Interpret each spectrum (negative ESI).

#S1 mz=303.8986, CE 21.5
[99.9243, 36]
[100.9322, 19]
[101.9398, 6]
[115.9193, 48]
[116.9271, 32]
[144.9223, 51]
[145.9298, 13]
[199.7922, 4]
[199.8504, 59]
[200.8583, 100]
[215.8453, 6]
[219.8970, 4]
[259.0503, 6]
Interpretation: Likely inorganic or metal-containing ion. tR 90 s.

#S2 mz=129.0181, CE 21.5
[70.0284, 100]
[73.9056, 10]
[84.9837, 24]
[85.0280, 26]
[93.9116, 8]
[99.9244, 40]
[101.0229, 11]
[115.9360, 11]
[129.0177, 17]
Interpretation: Likely inorganic or metal-containing ion. A better scan would help confirm this. The spectrum may be mixed. tR 90 s.

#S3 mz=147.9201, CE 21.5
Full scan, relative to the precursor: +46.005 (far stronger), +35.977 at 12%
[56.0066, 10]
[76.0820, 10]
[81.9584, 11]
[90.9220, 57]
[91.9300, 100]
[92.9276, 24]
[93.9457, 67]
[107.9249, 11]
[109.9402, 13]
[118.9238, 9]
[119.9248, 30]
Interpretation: Likely inorganic or metal-containing ion. tR 91 s.

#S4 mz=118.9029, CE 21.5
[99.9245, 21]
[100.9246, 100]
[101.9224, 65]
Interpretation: Likely inorganic or metal-containing ion. A better scan would help confirm this. The spectrum may be mixed. tR 92 s.

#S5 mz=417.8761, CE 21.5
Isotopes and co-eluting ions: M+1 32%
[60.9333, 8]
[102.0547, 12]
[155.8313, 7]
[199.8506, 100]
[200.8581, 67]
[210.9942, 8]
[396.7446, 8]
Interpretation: Likely inorganic or metal-containing ion. A better scan would help confirm this. tR 92 s.

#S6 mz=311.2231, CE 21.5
[139.1115, 4]
[171.1017, 28] <C9H15O3->
[183.0131, 1]
[185.1173, 2]
[201.1125, 6] <C10H17O4->
[275.2015, 3] <C18H27O2- (loss of 2 H2O)>
[293.2121, 9] <C18H29O3- (loss of H2O)>
[311.2229, 100] <precursor>
Interpretation: C18H31O4-; most likely C18H32O4 as [M-H]-. No structure assigned. A better scan would help confirm this. The spectrum may be mixed. tR 93 s.

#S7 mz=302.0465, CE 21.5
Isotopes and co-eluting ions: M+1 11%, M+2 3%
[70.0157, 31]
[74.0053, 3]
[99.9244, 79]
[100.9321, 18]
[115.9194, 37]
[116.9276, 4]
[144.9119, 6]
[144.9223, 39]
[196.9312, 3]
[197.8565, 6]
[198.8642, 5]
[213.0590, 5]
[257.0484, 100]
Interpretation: Likely inorganic or metal-containing ion. tR 93 s.

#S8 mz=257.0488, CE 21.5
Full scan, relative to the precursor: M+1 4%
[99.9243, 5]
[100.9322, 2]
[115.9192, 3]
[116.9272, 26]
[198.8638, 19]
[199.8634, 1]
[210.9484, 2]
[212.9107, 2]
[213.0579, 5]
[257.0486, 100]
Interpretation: Likely inorganic or metal-containing ion. tR 93 s.

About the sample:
Source: Solanum lycopersicum
Acquired on: Thermo Q Exactive Plus Orbitrap
Study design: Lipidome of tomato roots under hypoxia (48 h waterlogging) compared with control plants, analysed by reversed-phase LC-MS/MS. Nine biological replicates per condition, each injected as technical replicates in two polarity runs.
This injection: material: roots; treatment: control (no waterlogging); strain: Moneymaker; method: C30 reversed phase, negative mode; extract: isopropanol/chloroform/methanol lipid extraction
Study: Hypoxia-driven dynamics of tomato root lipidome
